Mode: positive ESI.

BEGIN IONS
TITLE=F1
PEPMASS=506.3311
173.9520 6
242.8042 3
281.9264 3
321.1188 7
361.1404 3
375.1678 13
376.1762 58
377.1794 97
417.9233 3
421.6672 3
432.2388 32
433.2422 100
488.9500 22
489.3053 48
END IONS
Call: Best ion formula, uncertain: C29H47NO4P+. What was isolated is the M+2 isotope of that ion. It comes off at 350 s.

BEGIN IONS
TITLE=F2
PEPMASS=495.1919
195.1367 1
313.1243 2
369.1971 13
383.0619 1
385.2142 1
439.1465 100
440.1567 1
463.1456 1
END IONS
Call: Tentative formulas, best first: C30H27N2O5+ (score 0.10, explains 74%). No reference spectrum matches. It comes off at 262 s.

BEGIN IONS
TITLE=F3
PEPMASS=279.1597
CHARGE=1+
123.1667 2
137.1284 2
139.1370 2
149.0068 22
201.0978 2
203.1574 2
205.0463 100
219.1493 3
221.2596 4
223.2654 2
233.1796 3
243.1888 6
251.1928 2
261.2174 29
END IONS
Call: Ion formula C16H23O4+; adduct and structure open. This scan alone may not settle the call. Much of the strong signal is not assigned to this ion. It comes off at 294 s.

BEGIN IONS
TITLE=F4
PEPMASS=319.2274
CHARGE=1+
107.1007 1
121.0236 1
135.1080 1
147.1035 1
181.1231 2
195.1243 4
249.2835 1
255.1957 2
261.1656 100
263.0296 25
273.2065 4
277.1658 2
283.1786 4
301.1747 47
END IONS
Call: Ion formula C20H31O3+; adduct and structure open. This scan alone may not settle the call. Much of the strong signal is not assigned to this ion. It comes off at 311 s.

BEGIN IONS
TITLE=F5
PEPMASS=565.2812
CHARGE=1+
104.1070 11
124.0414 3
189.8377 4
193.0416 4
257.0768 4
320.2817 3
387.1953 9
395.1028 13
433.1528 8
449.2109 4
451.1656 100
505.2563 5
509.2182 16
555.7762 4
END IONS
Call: Neutral losses: C4H8 to 509.2182. By mass alone: 104.1070 C5H14NO+. Formula: undetermined. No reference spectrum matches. It comes off at 305 s.

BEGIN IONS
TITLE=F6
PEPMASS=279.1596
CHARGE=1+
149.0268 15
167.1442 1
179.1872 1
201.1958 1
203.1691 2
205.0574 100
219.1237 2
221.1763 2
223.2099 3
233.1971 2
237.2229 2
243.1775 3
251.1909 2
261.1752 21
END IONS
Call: Ion formula C16H23O4+; adduct and structure open. This scan alone may not settle the call. Much of the strong signal is not assigned to this ion. It comes off at 314 s.

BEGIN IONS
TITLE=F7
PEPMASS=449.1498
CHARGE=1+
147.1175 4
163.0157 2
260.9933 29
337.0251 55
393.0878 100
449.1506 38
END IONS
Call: Neutral losses: C4H8 to 393.0878. Tentative formulas, best first: C19H31O8P2+ (score 0.46, explains 100%); C24H27NaO5P+ (score 0.13, explains 100%). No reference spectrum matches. It comes off at 300 s.

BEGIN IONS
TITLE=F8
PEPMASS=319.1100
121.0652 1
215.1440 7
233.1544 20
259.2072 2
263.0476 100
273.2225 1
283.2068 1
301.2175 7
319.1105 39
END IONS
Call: Neutral losses: C4H8 to 263.0476. Tentative formulas, best first: C17H20O4P+ (score 0.61, explains 56%). If right, neutral C17H19O4P, [M+H]+. If C17H20O4P+: fragments: 263.0476 C13H12O4P+, 215.1440 C15H19O+. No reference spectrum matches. It comes off at 343 s.

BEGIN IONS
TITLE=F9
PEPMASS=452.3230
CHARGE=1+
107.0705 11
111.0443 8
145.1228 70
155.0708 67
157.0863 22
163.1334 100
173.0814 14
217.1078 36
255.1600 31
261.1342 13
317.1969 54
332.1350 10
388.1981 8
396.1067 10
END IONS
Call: [M+NH4]+ of C22H42O8, probably Bis[2-(2-butoxyethoxy)ethyl] hexandioate, CCCCOCCOCCOC(=O)CCCCC(=O)OCCOCCOCCCC. It comes off at 292 s.
Chance of each structure for C22H42O8 [M+NH4]+: 0.72 Bis[2-(2-butoxyethoxy)ethyl] hexandioate, CCCCOCCOCCOC(=O)CCCCC(=O)OCCOCCOCCCC | 0.07 bis[2-[2-(2-methylpropoxy)ethoxy]ethyl] hexanedioate, CC(C)COCCOCCOC(=O)CCCCC(=O)OCCOCCOCC(C)C | 0.03 bis[2-(2-butoxyethoxy)ethyl] 3-methylpentanedioate, CCCCOCCOCCOC(=O)CC(C)CC(=O)OCCOCCOCCCC | 0.18 not listed
Assigned peaks: 217.1078: C10H17O5+ | 173.0814: C8H13O4+ | 163.1334: C8H19O3+ (*OCCOCCOCCCC) | 157.0863: C8H13O3+ | 155.0708: C8H11O3+ | 145.1228: C8H17O2+ (*CCOCCOCCCC) | 111.0443: C6H7O2+ | 107.0705: C4H11O3+

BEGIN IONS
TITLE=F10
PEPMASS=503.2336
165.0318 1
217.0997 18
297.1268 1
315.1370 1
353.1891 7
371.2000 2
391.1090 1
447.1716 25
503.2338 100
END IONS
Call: Neutral losses: C4H8 to 447.1716. Tentative formulas, best first: C24H41O7P2+ (score 0.85, explains 100%). If right, neutral C24H40O7P2, [M+H]+. If C24H41O7P2+: fragment formulas: 447.1716 C20H33O7P2+, 353.1891 C19H30O4P+, 217.0997 C10H18O3P+. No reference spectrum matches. It comes off at 324 s.

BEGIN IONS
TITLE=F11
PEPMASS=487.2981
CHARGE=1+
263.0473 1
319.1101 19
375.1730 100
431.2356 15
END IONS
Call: Tentatively CC(C)(C)c1cc2c(c(C(C)(C)C)c1)OP(=O)(O)Oc1c(cc(C(C)(C)C)cc1C(C)(C)C)C2 (C29H43O4P, [M+H]+). Class: Organic phosphoric acids and derivatives. It comes off at 333 s.
Chance of each structure for C29H43O4P [M+H]+: 0.54 CC(C)(C)c1cc2c(c(C(C)(C)C)c1)OP(=O)(O)Oc1c(cc(C(C)(C)C)cc1C(C)(C)C)C2 | 0.04 CC(C)(C)c1ccc2c(C(C)(C)C)c1Cc1c(C(C)(C)C)ccc(c1C(C)(C)C)OP(=O)(O)O2 | 0.04 COP1(=O)Oc2c(cc(C(C)(C)C)cc2C(C)(C)C)-c2cc(C(C)(C)C)cc(C(C)(C)C)c2O1 | 0.04 CC(C)(C)c1cc2c(c(C(C)(C)C)c1)Cc1c(cc(C(C)(C)C)cc1C(C)(C)C)OP(=O)(O)O2 | 0.34 not listed
Assigned peaks: 431.2356: C25H36O4P+ (C4H8 lost) | 375.1730: C21H28O4P+ | 319.1101: C17H20O4P+

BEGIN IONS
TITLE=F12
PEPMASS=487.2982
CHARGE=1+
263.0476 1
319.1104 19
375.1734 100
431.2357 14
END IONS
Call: Tentatively CC(C)(C)c1cc2c(c(C(C)(C)C)c1)OP(=O)(O)Oc1c(cc(C(C)(C)C)cc1C(C)(C)C)C2 (C29H43O4P, [M+H]+). Class: Organic phosphoric acids and derivatives. It comes off at 312 s.
Chance of each structure for C29H43O4P [M+H]+: 0.54 CC(C)(C)c1cc2c(c(C(C)(C)C)c1)OP(=O)(O)Oc1c(cc(C(C)(C)C)cc1C(C)(C)C)C2 | 0.04 CC(C)(C)c1ccc2c(C(C)(C)C)c1Cc1c(C(C)(C)C)ccc(c1C(C)(C)C)OP(=O)(O)O2 | 0.04 COP1(=O)Oc2c(cc(C(C)(C)C)cc2C(C)(C)C)-c2cc(C(C)(C)C)cc(C(C)(C)C)c2O1 | 0.04 CC(C)(C)c1cc2c(c(C(C)(C)C)c1)Cc1c(cc(C(C)(C)C)cc1C(C)(C)C)OP(=O)(O)O2 | 0.34 not listed
Assigned peaks: 431.2357: C25H36O4P+ (C4H8 lost) | 375.1734: C21H28O4P+ | 319.1104: C17H20O4P+

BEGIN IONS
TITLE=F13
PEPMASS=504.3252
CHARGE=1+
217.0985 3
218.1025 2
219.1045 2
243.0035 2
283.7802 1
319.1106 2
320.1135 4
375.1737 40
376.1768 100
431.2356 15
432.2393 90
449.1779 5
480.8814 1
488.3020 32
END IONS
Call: Best ion formula, uncertain: C29H47NO4P+. This scan alone may not settle the call. It comes off at 325 s.

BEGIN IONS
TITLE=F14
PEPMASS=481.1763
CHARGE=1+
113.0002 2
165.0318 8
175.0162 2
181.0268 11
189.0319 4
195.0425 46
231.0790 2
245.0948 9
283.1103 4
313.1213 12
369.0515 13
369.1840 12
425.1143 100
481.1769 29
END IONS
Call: Neutral losses: C4H8 to 425.1143. Tentative formulas, best first: C20H35O9P2+ (score 0.49, explains 100%); C25H31NaO6P+ (score 0.24, explains 100%). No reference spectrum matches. It comes off at 308 s.

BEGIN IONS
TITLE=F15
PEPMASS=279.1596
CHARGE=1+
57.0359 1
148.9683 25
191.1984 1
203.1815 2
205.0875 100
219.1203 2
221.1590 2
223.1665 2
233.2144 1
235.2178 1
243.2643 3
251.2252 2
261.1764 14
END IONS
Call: C16H23O4+; most likely C16H22O4 as [M+H]+. No structure assigned. It comes off at 349 s.
Assigned peaks: 205.0875: C12H13O3+ (C4H10O lost)

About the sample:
MS platform: LTQ Velos ETD
Run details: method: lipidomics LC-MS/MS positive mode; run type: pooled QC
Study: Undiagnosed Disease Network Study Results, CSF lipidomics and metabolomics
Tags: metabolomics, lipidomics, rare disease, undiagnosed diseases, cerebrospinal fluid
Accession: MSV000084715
